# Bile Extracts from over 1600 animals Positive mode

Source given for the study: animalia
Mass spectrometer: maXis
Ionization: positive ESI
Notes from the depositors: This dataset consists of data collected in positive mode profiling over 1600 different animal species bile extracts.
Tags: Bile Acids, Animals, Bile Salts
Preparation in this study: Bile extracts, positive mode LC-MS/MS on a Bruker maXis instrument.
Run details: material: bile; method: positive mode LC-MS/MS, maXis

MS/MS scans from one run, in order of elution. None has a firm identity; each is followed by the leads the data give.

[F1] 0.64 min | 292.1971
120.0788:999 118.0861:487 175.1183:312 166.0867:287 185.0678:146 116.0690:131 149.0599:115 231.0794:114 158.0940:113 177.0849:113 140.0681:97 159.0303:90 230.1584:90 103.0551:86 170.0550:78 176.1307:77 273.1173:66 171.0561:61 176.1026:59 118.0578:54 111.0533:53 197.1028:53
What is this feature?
No confident formula. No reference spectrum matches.

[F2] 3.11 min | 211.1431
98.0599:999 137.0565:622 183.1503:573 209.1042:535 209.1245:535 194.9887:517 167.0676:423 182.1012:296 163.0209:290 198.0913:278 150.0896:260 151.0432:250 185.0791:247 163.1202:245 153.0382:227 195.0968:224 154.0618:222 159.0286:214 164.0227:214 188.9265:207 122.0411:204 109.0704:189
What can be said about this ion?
Tentative composition C11H19N2O2+.

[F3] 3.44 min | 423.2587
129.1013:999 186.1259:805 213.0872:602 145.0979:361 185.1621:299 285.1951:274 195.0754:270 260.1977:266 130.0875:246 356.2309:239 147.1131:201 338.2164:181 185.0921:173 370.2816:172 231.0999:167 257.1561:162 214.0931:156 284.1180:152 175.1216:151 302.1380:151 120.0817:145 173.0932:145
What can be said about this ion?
No confident formula. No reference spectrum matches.
